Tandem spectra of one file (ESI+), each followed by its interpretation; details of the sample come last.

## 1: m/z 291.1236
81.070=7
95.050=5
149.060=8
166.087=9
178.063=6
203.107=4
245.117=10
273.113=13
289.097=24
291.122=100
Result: Reads as metal adduct ion. (p = 0.51). It comes off at 270 s.

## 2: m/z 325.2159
145.101=13 "C11H13+"
157.101=15 "C12H13+"
180.102=48
240.055=18
251.179=45 "C19H23+"
267.174=13 "C19H23O+"
297.220=15
307.205=19 "C22H27O+"
307.242=13
325.216=100 "C22H29O2+ (precursor)"
Result: Composition C22H29O2+; not identified further. (p = 1.00). It comes off at 258 s.

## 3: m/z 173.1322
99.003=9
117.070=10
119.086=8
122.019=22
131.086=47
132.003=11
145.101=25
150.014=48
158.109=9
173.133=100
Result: Composition C13H17+; not identified further. A better scan would help confirm this. It comes off at 273 s.

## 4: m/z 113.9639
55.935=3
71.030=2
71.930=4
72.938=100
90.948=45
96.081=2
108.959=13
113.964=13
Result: Reads as iron adduct ion (FeC2H4NO+). (p = 0.97). It comes off at 269 s.

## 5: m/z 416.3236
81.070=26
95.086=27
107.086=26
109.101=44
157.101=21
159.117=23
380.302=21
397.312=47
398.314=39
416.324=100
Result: Composition C27H43O3+; not identified further. What was isolated is the M+1 isotope of that ion. (p = 0.94). It comes off at 270 s.

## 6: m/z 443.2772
81.071=10 "C6H9+"
95.086=8 "C7H11+"
107.086=11 "C8H11+"
109.101=10 "C8H13+"
119.086=10 "C9H11+"
121.101=7 "C9H13+"
149.097=8 "C10H13O+"
159.117=8 "C12H15+"
425.307=9
443.276=100 "C25H40NaO5+ (precursor)"
Result: Tentative composition C25H40NaO5+. (p = 0.68). It comes off at 272 s.

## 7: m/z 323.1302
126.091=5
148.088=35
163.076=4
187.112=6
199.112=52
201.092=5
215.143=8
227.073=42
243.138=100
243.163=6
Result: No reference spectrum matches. Formula candidates: C17H23O4S+ 0.61. The first would be C17H22O4S as [M+H]+. Assuming C17H23O4S+: peaks explained: 243.138 C16H19O2+, 227.073 C11H15O3S+, 215.143 C15H19O+, 201.092 C13H13O2+, 199.112 C14H15O+, 187.112 C13H15O+, 163.076 C10H11O2+. It comes off at 265 s.

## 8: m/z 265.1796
56.966=20
97.065=22 "C6H9O+"
121.101=19 "C9H13+"
133.101=21 "C10H13+"
145.101=18 "C11H13+"
211.147=36
215.119=19
224.124=21
229.159=22 "C16H21O+"
265.179=100 "C16H25O3+ (precursor)"
Result: Composition C16H25O3+; not identified further. (p = 0.96). It comes off at 272 s.

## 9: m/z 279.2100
67.055=6 "C5H7+"
81.070=11 "C6H9+"
95.086=11 "C7H11+"
119.086=7 "C9H11+"
149.024=9
169.102=11 "C13H13+"
209.132=7 "C16H17+"
223.148=12 "C17H19+"
238.139=6
279.211=100 "C21H27+ (precursor)"
Result: Tentative composition C21H27+. (p = 0.87). It comes off at 259 s.
Structure candidates for C21H30O2 [M+H-2H2O]+, most likely first: C#CC1CC2CC(O)CCC2(C)C2CCC3(C)C(=O)CCC3C12, p=0.12; 3alpha-Ethynyl-3-hydroxy-5alpha-androstan-17-one, C#CC1(O)CCC2(C)C(CCC3C4CCC(=O)C4(C)CCC32)C1, p=0.03; none of these, p=0.85

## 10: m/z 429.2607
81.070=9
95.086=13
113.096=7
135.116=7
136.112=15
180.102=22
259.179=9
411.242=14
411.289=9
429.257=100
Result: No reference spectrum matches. No confident formula. Small ions: 136.112 C9H14N+, 113.096 C7H13O+, 95.086 C7H11+, 81.070 C6H9+. It comes off at 274 s.

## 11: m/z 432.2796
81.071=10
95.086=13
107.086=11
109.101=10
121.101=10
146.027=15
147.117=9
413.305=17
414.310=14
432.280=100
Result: C24H40NaO5+; most likely C24H40O5 as [M+Na]+. No structure assigned. What was isolated is the M+1 isotope of that ion. (p = 0.85). It comes off at 262 s.

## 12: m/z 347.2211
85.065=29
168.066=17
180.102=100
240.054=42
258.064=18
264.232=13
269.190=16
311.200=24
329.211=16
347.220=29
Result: C21H31O4+; most likely C21H30O4 as [M+H]+. No structure assigned. Some main peaks are unassigned, so the spectrum may be mixed. It comes off at 265 s.

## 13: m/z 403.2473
81.071=8 "C6H9+"
93.070=9 "C7H9+"
95.086=15 "C7H11+"
107.086=14 "C8H11+"
159.117=8 "C12H15+"
339.232=17 "C23H31O2+"
349.215=19
367.226=29 "C24H31O3+"
385.236=36
403.247=100 "C24H35O5+ (precursor)"
Result: Composition C24H35O5+; not identified further. Class: Steroids and steroid derivatives. (p = 1.00). It comes off at 260 s.

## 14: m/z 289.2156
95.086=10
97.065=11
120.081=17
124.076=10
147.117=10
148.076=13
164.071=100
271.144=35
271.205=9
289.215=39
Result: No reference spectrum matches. No confident formula. Small ions: 147.117 C11H15+, 97.065 C6H9O+, 95.086 C7H11+. It comes off at 258 s.

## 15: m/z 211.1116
120.894=4
143.154=4
155.086=9 "C12H11+"
165.070=5 "C13H9+"
167.085=8 "C13H11+"
169.101=6 "C13H13+"
183.117=12 "C14H15+"
193.101=23 "C15H13+"
196.088=13 "C14H12O+•"
211.112=100 "C15H15O+ (precursor)"
Result: C15H15O+; most likely C15H14O as [M+H]+. No structure assigned. (p = 0.83). It comes off at 266 s.

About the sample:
Organism or sample type: Rattus norvegicus
MS platform: Q Exactive
Study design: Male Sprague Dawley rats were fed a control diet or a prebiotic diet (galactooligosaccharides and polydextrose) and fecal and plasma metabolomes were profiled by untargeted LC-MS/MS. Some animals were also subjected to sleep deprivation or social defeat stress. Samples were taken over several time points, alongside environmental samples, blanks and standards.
Strain: Sprague Dawley
Method: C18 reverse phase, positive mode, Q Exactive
Treatment: control diet
Extract: methanol-water methanol-water (1:1)
Sleep: ad libitum
Latitude and longitude as deposited: 42.06 N, 87.67 W
Material: feces
Time: time point 3
Project: ONR Primary - Stool and Plasma
Keywords: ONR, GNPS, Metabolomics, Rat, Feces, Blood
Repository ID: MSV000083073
